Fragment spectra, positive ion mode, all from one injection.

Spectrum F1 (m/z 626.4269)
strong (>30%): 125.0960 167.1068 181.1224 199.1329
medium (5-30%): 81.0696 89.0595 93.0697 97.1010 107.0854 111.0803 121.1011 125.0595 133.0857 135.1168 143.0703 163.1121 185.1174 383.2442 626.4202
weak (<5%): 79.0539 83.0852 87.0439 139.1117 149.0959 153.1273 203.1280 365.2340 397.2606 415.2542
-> Low-mass fragments fit 167.1068 C10H15O2+, 143.0703 C7H11O3+, 125.0960 C8H13O+, 121.1011 C9H13+, 111.0803 C7H11O+. Formula candidates: C34H60NO9+, score 0.72. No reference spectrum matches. Elutes at 677 s.

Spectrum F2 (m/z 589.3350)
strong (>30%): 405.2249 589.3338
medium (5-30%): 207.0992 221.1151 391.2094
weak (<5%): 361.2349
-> [M+Na]+ of C31H50O9, probably CCC1CC2CCC(O2)C(C)C(=O)OC(C)CC2CCC(O2)C(C)C(=O)OC(C)CC2CCC(O2)C(C)C(=O)O1. Likely class: Macrolides and analogues. Elutes at 664 s.
Candidates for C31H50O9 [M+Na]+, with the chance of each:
- 82% CCC1CC2CCC(O2)C(C)C(=O)OC(C)CC2CCC(O2)C(C)C(=O)OC(C)CC2CCC(O2)C(C)C(=O)O1
- 18% something else

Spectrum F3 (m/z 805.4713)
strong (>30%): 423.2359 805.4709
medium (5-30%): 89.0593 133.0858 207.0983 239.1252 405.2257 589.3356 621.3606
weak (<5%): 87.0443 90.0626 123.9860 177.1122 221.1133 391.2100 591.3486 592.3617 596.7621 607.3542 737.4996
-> Fragment formulas: 239.1252 C11H20NaO4+, 133.0858 C6H13O3+, 89.0593 C4H9O2+. Ion C42H70NaO13+, likely [M+Na]+ of C42H70O13; structure open. Elutes at 649 s.
Candidates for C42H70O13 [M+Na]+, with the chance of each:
- 19% CCC(O)CC1CCC(C(C)C(=O)OC(C)CC2CCC(C(C)C(=O)OC(CC)CC3CCC(C(C)C(=O)OC(C)CC4CCC(C(C)C(=O)O)O4)O3)O2)O1
- 7% CCC(O)CC1CCC(C(C)C(=O)OC(C)CC2CCC(C(C)C(=O)OC(C)CC3CCC(C(C)C(=O)OC(C)CC4CCC(C(C)C(=O)OC)O4)O3)O2)O1 (in silico)
- 5% CCC(O)CC1CCC(C(C)C(=O)OC(C)CC2CCC(C(C)C(=O)OC(C)CC3CCC(C(C)C(=O)OC(CC)CC4CCC(C(C)C(=O)O)O4)O3)O2)O1 (in silico)
- 3% CCC(CC1CCC(C(C)C(=O)OC(C)CC2CCC(C(C)C(=O)OC(CC)CC3CCC(C(C)C(=O)O)O3)O2)O1)OC(=O)C(C)C1CCC(CC(C)O)O1 (in silico)
- 66% something else

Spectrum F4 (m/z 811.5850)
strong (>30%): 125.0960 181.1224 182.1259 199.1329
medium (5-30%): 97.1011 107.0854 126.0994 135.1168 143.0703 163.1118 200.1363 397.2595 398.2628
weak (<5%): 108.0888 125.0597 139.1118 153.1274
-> Low-mass fragments fit 143.0703 C7H11O3+, 135.1168 C10H15+, 125.0960 C8H13O+, 107.0854 C8H11+, 97.1011 C7H13+. No confident formula. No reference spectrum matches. Elutes at 710 s.

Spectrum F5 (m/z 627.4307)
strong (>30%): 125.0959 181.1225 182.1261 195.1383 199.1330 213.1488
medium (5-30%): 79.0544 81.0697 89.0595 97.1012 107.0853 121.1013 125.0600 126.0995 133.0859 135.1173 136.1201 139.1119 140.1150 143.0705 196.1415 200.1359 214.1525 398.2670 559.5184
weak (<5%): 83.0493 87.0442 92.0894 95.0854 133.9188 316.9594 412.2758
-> Ion C34H60NO9+, likely [M+NH4]+ of C34H56O9; structure open. Likely class: Macrolides and analogues. The selected precursor is its M+1 isotope peak. Elutes at 702 s.

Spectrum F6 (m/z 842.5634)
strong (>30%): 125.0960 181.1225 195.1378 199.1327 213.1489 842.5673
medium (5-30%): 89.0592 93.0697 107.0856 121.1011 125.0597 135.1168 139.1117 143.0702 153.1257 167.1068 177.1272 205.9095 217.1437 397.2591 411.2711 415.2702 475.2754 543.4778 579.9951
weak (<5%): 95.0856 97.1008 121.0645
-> Low-mass fragments fit 167.1068 C10H15O2+, 143.0702 C7H11O3+, 139.1117 C9H15O+, 125.0960 C8H13O+, 125.0597 C7H9O2+. No confident formula. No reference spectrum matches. Elutes at 680 s.

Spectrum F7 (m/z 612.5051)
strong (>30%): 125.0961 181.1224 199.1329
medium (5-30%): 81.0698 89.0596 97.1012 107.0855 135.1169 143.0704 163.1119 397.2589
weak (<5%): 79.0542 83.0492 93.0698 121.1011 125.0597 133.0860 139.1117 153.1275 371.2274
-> Ion C32H70NO9+, likely [M+NH4]+ of C32H66O9; structure open. A better scan would help confirm this. Elutes at 686 s.
Candidates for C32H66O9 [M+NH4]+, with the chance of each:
- 39% CCCCCCCCCCCCCCCCOCCOCCOCCOCCOCCOCCOCCOCCO
- 61% something else

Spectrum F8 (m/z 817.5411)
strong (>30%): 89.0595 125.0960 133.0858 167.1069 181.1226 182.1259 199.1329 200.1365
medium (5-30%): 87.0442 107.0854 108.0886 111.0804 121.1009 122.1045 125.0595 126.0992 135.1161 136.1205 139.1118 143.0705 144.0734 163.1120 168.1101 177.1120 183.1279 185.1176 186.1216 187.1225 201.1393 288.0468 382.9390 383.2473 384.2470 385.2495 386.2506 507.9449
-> Ion formula probably C42H77N2O13+. This ion alone may not settle the call. Elutes at 660 s.

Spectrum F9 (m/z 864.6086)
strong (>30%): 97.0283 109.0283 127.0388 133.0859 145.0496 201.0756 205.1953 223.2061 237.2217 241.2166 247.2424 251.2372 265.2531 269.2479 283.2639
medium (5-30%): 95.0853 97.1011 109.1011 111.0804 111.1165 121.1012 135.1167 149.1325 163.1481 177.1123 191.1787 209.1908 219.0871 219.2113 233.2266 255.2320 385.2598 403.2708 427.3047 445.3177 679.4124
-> Low-mass fragments fit 145.0496 C6H9O4+, 133.0859 C6H13O3+, 127.0388 C6H7O3+, 109.0283 C6H5O2+, 97.0283 C5H5O2+. Possible markers: 133.0859 (polyethylene glycol unit). No confident formula. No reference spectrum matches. Elutes at 669 s.

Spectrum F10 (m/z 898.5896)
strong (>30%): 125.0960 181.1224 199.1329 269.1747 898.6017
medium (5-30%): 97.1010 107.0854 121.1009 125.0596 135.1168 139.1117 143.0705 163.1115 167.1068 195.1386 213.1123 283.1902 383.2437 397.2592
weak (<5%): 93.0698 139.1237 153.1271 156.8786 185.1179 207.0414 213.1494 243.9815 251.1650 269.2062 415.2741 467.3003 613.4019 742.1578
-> Low-mass fragments fit 167.1068 C10H15O2+, 143.0705 C7H11O3+, 135.1168 C10H15+, 125.0960 C8H13O+, 107.0854 C8H11+. No confident formula. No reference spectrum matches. Elutes at 692 s.

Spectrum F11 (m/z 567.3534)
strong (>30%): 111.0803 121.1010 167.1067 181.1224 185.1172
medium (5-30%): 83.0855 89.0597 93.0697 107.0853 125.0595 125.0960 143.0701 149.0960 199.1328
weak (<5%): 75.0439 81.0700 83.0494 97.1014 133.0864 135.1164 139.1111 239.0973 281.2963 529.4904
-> Main product ions: 167.1067 C10H15O2+, 111.0803 C7H11O+. [M+H]+ of C31H50O9, probably CCC1CC2CCC(O2)C(C)C(=O)OC(C)CC2CCC(O2)C(C)C(=O)OC(C)CC2CCC(O2)C(C)C(=O)O1. Elutes at 666 s.
Candidates, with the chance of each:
- 70% CCC1CC2CCC(O2)C(C)C(=O)OC(C)CC2CCC(O2)C(C)C(=O)OC(C)CC2CCC(O2)C(C)C(=O)O1 as [M+H]+
- 3% CCC(O)CC1CCC(C(C)C(=O)OC(C)CC2CCC(C(C)C(=O)OC(C)CC3CCC(C(C)C(=O)O)O3)O2)O1 as [M+H-H2O]+
- 27% something else

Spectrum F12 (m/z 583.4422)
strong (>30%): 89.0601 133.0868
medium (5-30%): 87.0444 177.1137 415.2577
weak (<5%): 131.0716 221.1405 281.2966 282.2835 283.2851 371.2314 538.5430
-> Ion formula probably C30H63O10+. This ion alone may not settle the call. Elutes at 647 s.

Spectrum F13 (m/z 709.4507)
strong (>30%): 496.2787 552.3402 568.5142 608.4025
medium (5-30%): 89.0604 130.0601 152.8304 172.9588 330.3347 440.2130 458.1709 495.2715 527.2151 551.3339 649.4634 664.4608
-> Ion formula probably C34H70KO12+. This ion alone may not settle the call. Elutes at 648 s.

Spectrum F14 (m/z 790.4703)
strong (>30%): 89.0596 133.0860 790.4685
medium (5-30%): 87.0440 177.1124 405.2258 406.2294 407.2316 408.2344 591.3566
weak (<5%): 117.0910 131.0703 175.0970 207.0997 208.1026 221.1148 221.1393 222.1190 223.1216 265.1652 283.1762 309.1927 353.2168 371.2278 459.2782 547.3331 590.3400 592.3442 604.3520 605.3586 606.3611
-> Ion formula probably C41H69NNaO12+. This ion alone may not settle the call. Elutes at 708 s.

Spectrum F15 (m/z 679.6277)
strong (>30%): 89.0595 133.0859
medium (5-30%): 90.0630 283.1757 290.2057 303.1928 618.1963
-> Low-mass fragments fit 133.0859 C6H13O3+, 89.0595 C4H9O2+. Possible markers: 133.0859 (polyethylene glycol unit), 89.0595 (polyethylene glycol unit). No confident formula. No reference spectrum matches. Elutes at 694 s.

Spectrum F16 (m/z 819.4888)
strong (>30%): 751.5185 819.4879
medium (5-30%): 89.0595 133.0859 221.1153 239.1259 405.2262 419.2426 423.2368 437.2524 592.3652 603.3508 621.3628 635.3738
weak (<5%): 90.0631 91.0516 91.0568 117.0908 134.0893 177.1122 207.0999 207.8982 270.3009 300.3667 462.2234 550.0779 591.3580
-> Ion formula probably C43H72NaO13+. Elutes at 660 s.
Candidates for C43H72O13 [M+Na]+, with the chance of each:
- 5% CCC(O)CC1CCC(C(C)C(=O)OC(C)CC2CCC(C(C)C(=O)OC(CC)CC3CCC(C(C)C(=O)OC(CC)CC4CCC(C(C)C(=O)O)O4)O3)O2)O1 (in silico)
- 4% CCC(O)CC1CCC(C(C)C(=O)OC(C)CC2CCC(C(C)C(=O)OC(CC)CC3CCC(C(C)C(=O)OC(C)CC4CCC(C(C)C(=O)OC)O4)O3)O2)O1 (in silico)
- 3% CCC(O)CC1CCC(C(C)C(=O)OC(CC)CC2CCC(C(C)C(=O)OC(C)CC3CCC(C(C)C(=O)OC(CC)CC4CCC(C(C)C(=O)O)O4)O3)O2)O1
- 3% CCOC(=O)C(C)C1CCC(CC(C)OC(=O)C(C)C2CCC(CC(C)OC(=O)C(C)C3CCC(CC(C)OC(=O)C(C)C4CCC(CC(O)CC)O4)O3)O2)O1 (in silico)
- 85% something else

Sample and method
Organism: Amycolatopsis japonicum
Instrument: Orbitrap ID-X
Preparation in this study: Agar plate cultures sampled spatially; non-targeted LC-MS/MS on Orbitrap ID-X.
Setting: agar plate
Dataset: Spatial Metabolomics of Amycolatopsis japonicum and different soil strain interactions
